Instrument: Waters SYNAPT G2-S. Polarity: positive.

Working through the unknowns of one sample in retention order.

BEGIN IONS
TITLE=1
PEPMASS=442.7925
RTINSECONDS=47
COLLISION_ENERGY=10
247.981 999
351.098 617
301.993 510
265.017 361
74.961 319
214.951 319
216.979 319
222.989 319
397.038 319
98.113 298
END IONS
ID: Reads as inorganic or metal-containing ion. This scan alone may not settle the call.

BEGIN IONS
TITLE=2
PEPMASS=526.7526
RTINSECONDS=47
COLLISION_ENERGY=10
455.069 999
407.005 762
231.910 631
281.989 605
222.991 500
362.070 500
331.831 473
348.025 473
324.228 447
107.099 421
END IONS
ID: Reads as inorganic or metal-containing ion. This scan alone may not settle the call.

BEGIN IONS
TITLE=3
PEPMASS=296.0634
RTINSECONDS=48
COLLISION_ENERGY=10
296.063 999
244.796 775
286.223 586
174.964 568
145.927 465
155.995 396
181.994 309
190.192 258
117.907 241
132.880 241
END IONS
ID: Ion formula C8H20KNO6P+; adduct and structure open. Another ion of the same compound would help confirm this. Much of the strong signal is not assigned to this ion.

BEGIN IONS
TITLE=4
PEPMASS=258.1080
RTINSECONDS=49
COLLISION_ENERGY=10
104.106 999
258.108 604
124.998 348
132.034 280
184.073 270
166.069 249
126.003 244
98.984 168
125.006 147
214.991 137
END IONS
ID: Ion formula C8H21NO6P+; adduct and structure open.

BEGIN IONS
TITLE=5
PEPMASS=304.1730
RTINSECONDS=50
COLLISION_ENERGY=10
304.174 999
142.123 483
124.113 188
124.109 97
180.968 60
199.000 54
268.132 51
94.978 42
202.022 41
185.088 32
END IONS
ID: Precursor loses C6H10O5 to 142.123.

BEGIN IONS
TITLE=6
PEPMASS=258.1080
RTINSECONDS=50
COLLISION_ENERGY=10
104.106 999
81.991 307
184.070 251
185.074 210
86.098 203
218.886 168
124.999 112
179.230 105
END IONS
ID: Ion formula C8H21NO6P+; adduct and structure open. This scan alone may not settle the call.

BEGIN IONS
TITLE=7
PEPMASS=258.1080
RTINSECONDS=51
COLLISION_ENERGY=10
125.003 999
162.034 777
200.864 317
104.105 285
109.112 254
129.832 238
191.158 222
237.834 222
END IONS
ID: Tentative composition C8H21NO6P+. Much of the strong signal is not assigned to this ion.

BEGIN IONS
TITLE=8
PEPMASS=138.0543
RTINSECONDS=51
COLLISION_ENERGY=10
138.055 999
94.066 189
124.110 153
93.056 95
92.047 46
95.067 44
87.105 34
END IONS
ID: Precursor loses CO2 to 94.066. Ion formula C7H8NO2+; adduct and structure open.

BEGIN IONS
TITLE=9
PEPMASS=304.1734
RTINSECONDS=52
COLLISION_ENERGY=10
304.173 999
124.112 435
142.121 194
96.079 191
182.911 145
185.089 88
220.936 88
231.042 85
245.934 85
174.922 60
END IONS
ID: Precursor loses C6H10O5 to 142.121, C6H12O6 to 124.112. Candidate ion formulas, none certain: C14H26NO6+ (score 0.35, explains 38%).

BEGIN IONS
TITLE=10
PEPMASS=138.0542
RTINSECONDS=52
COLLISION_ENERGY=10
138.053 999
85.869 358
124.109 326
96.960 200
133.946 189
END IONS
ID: Ion formula C7H8NO2+; adduct and structure open. This scan alone may not settle the call. Much of the strong signal is not assigned to this ion.

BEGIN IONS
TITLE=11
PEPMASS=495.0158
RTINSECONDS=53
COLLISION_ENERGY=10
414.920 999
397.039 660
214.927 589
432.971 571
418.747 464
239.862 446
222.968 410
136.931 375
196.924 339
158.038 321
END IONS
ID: Precursor loses H3PO4 to 397.039.

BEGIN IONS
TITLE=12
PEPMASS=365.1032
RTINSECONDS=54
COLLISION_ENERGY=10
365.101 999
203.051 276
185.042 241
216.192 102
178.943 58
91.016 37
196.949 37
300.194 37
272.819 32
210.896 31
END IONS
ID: Precursor loses C6H10O5 to 203.051, C6H12O6 to 185.042. Tentative composition C12H22NaO11+.

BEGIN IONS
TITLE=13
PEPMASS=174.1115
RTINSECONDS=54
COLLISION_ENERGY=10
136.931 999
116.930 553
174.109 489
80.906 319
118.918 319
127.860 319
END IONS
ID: Ion formula C8H16NO3+; adduct and structure open. This scan alone may not settle the call. Much of the strong signal is not assigned to this ion.

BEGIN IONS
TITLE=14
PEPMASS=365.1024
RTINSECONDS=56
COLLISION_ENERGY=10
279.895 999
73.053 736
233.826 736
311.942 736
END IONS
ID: Tentative composition C12H22NaO11+. This scan alone may not settle the call. Much of the strong signal is not assigned to this ion.

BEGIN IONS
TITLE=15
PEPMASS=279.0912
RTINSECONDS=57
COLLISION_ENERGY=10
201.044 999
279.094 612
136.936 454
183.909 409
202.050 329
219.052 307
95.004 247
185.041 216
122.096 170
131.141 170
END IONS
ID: Ion formula C18H16OP+; adduct and structure open. Much of the strong signal is not assigned to this ion.

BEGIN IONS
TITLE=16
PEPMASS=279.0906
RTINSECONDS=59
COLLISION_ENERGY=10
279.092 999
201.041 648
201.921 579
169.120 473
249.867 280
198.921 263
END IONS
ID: Tentative composition C18H16OP+. Much of the strong signal is not assigned to this ion.

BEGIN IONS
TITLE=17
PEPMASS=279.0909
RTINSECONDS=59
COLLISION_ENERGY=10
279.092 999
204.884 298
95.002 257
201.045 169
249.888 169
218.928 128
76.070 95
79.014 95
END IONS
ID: Precursor loses C6H6 to 201.045. Tentative composition C18H16OP+.

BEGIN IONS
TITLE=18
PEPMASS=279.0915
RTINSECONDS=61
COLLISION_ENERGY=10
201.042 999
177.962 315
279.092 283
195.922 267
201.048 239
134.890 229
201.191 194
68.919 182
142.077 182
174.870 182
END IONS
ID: Ion formula C18H16OP+; adduct and structure open. This scan alone may not settle the call. Much of the strong signal is not assigned to this ion.

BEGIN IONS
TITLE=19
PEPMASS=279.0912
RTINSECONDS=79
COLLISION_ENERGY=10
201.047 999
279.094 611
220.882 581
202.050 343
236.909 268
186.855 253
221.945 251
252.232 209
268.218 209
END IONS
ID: Tentative composition C18H16OP+. Much of the strong signal is not assigned to this ion.

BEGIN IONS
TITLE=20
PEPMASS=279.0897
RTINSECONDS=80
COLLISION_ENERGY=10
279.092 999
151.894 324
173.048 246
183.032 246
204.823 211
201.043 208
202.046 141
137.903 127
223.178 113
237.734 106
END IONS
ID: Ion formula C18H16OP+; adduct and structure open. This scan alone may not settle the call. Much of the strong signal is not assigned to this ion.

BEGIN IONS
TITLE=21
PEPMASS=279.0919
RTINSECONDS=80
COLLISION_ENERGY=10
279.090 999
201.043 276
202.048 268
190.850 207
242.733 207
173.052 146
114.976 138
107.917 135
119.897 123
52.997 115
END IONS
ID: Ion formula C18H16OP+; adduct and structure open. Much of the strong signal is not assigned to this ion.

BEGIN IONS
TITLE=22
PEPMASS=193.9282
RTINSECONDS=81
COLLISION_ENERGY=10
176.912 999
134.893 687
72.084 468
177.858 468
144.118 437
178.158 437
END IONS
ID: Reads as inorganic or metal-containing ion. This scan alone may not settle the call.

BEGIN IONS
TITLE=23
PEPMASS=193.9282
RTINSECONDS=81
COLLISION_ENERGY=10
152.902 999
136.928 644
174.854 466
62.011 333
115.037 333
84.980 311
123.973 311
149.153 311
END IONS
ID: Reads as inorganic or metal-containing ion. This scan alone may not settle the call.

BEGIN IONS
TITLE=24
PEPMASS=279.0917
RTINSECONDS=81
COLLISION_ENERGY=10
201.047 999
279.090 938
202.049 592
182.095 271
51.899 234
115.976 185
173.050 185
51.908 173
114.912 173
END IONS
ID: Precursor loses C6H6 to 201.047. [M+H]+ of C18H15OP; best candidate, uncertain: Triphenylphosphine oxide, O=P(c1ccccc1)(c1ccccc1)c1ccccc1.

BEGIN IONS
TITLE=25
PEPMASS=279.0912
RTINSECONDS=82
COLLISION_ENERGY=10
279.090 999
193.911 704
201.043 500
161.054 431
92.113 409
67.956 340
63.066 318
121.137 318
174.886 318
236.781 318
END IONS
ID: Tentative composition C18H16OP+. Much of the strong signal is not assigned to this ion.

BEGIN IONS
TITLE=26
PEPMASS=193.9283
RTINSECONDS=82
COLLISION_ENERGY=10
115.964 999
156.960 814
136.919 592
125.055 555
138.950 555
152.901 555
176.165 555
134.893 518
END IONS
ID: Reads as inorganic or metal-containing ion. This scan alone may not settle the call.

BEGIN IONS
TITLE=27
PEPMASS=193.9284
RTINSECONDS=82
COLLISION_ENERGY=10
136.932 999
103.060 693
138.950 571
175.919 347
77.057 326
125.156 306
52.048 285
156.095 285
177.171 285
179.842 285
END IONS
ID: Reads as inorganic or metal-containing ion. This scan alone may not settle the call.

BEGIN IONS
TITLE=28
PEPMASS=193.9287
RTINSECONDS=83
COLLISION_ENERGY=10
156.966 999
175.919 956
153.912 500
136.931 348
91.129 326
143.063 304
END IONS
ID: Reads as inorganic or metal-containing ion. This scan alone may not settle the call.

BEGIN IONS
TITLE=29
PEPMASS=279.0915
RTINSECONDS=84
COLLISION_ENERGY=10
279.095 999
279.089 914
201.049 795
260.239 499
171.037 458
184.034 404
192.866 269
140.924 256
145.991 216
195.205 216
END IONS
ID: Tentative composition C18H16OP+. This scan alone may not settle the call. Much of the strong signal is not assigned to this ion.

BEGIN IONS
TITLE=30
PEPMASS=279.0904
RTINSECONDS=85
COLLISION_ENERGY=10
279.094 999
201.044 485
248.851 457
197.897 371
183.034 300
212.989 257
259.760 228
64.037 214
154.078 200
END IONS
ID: Precursor loses C6H6 to 201.044. Ion formula C18H16OP+; adduct and structure open. This scan alone may not settle the call. Much of the strong signal is not assigned to this ion.
